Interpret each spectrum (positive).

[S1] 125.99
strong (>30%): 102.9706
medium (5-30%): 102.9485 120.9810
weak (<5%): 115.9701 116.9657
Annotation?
Likely inorganic or metal-containing ion. RT 0.9 min.

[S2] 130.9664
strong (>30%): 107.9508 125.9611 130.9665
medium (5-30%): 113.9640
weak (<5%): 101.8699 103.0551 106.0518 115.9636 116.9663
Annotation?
Likely inorganic or metal-containing ion. RT 0.9 min.

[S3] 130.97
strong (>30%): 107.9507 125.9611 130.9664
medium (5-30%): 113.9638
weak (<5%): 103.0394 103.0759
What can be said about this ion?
Likely inorganic or metal-containing ion. RT 0.8 min.

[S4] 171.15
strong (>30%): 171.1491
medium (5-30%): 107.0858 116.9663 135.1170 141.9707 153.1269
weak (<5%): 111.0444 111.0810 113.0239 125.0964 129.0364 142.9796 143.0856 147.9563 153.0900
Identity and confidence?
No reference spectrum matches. No formula scored well. By mass alone: 111.0810 C7H11O+. RT 0.7 min.

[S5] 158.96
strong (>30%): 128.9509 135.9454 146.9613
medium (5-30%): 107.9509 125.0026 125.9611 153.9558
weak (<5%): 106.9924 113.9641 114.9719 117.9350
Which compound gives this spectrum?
Likely inorganic or metal-containing ion. RT 0.9 min.

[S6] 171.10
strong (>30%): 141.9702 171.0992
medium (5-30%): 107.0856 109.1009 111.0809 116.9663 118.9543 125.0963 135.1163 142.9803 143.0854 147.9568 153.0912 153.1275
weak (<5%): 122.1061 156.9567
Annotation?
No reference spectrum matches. No formula scored well. By mass alone: 109.1009 C8H13+, 107.0856 C8H11+. RT 0.8 min.

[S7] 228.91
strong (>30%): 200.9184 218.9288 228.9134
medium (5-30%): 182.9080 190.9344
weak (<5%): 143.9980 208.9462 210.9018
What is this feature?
Likely inorganic or metal-containing ion. RT 0.8 min.

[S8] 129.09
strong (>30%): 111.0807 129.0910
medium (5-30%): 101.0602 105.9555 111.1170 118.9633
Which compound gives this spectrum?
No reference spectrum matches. No formula scored well. By mass alone: 101.0602 C5H9O2+. RT 0.7 min.

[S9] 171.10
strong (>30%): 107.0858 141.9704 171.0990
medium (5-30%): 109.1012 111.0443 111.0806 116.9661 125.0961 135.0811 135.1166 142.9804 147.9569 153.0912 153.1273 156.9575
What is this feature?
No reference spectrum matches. No formula scored well. By mass alone: 109.1012 C8H13+, 107.0858 C8H11+. RT 0.7 min.

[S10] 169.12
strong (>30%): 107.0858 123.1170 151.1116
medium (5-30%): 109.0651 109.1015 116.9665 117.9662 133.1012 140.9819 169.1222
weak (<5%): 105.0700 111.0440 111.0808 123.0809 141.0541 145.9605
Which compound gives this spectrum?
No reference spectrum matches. No formula scored well. RT 0.8 min.

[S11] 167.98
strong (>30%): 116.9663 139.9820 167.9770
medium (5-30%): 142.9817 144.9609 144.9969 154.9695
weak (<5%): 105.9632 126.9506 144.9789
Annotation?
Likely inorganic or metal-containing ion. RT 0.9 min.

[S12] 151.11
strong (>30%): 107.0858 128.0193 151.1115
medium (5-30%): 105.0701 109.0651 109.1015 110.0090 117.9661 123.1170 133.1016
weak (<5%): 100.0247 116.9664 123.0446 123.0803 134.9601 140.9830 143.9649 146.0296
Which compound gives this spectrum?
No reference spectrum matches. No formula scored well. By mass alone: 123.1170 C9H15+, 109.1015 C8H13+, 107.0858 C8H11+, 105.0701 C8H9+. RT 0.8 min.

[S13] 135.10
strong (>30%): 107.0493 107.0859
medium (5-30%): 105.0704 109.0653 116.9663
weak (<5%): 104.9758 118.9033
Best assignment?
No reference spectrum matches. No formula scored well. RT 0.8 min.

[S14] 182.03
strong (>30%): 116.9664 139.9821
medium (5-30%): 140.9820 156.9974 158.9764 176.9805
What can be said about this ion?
Likely inorganic or metal-containing ion. RT 0.9 min.

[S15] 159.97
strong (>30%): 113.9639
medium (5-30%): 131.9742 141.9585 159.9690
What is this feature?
Likely inorganic or metal-containing ion. RT 0.9 min.

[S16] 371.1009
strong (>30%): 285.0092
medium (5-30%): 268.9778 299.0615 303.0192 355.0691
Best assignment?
Likely siloxane background ion. RT 0.8 min.

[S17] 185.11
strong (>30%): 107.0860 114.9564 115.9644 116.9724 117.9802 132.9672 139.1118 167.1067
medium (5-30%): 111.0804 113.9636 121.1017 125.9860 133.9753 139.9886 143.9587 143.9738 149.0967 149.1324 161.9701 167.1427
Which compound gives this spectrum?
Likely inorganic or metal-containing ion. This scan alone may not settle the call. RT 0.8 min.

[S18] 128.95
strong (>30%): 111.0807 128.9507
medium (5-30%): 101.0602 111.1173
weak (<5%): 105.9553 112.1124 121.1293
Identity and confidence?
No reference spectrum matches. No formula scored well. RT 0.8 min.

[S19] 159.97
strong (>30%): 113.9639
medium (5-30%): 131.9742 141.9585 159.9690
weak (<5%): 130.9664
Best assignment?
Likely inorganic or metal-containing ion. RT 0.8 min.

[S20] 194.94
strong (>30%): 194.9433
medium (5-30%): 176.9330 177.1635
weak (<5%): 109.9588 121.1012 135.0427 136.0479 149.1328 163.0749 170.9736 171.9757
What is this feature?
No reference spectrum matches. No formula scored well. RT 0.8 min.

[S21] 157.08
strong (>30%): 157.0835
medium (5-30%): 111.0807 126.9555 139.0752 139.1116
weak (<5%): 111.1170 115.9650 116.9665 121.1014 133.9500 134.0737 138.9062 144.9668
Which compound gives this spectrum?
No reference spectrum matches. No formula scored well. By mass alone: 121.1014 C9H13+. RT 0.8 min.

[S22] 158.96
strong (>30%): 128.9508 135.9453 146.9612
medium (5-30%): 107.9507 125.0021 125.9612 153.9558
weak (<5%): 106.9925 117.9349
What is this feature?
Likely inorganic or metal-containing ion. RT 0.8 min.

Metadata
Instrument: qExactive
Study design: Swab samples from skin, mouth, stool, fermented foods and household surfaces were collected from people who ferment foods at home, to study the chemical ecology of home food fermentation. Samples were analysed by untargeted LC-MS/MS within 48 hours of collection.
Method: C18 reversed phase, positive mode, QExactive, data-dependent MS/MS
Run type: blank
Study: Fermentation Festival Samples GNPS
Repository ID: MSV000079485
